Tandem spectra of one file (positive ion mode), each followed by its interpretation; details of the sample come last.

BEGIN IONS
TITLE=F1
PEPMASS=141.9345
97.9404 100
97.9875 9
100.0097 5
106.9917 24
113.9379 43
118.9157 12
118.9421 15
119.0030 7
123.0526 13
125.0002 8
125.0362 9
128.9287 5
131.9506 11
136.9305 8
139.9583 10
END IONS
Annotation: Reads as inorganic or metal-containing ion. Confidence 0.65. RT 31 s.

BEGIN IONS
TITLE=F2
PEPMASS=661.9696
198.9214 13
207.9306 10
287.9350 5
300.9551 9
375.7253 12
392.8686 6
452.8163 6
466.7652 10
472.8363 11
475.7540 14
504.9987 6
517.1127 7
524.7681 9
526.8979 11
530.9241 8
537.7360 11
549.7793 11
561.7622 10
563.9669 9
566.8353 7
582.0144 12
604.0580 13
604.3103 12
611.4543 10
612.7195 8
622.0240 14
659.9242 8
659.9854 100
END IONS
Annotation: Reads as inorganic or metal-containing ion. Confidence 0.65. RT 38 s.

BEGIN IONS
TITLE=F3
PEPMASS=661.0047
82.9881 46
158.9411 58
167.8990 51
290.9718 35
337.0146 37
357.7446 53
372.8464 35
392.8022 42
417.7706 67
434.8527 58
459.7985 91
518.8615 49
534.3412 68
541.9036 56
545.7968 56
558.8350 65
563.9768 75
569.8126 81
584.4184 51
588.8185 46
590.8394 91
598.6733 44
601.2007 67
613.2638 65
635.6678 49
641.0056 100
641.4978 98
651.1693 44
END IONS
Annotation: Reads as inorganic or metal-containing ion. Confidence 0.65. RT 41 s.

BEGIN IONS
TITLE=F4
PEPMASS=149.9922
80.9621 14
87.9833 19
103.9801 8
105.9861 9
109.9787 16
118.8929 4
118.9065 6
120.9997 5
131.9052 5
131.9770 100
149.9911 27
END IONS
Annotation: Reads as inorganic or metal-containing ion. Confidence 0.80. RT 42 s.

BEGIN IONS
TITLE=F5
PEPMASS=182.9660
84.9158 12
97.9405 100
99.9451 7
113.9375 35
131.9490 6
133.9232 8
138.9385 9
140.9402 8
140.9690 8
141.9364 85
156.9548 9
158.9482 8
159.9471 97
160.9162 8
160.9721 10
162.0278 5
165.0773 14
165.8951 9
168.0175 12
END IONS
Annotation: Reads as inorganic or metal-containing ion. Confidence 0.80. RT 49 s.

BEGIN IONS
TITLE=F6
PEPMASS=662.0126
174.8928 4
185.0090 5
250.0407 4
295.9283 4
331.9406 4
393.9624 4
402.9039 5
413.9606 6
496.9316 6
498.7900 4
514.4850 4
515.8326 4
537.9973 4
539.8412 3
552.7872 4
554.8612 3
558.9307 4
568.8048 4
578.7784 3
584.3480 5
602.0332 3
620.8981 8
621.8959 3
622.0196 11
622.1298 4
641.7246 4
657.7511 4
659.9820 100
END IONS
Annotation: Reads as inorganic or metal-containing ion. Confidence 0.65. RT 51 s.

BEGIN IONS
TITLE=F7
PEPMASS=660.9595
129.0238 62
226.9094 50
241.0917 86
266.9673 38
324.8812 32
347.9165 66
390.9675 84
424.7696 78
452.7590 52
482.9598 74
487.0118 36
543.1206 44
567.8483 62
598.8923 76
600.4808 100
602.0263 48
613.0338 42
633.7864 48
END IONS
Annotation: Reads as inorganic or metal-containing ion. Confidence 0.65. RT 56 s.

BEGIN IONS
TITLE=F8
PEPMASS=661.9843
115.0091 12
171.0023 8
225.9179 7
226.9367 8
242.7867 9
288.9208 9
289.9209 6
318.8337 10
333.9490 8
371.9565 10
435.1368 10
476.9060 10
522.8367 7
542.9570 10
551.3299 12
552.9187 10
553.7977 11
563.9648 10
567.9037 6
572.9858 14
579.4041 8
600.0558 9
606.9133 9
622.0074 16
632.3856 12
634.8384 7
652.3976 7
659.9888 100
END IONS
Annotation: Reads as inorganic or metal-containing ion. Confidence 0.65. RT 60 s.

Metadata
Acquired on: maXis
Study design: Evaluation of a fecal sampling kit by LC-MS, comparing swab storage solutions of 95% versus 100% ethanol. Kit components (swabs, solutions) and solvents were run as blanks alongside human fecal swab samples.
This injection: run type: blank
Title: 20200205 FecalKit LCMS Evaluation
Keywords: fecal, swabs
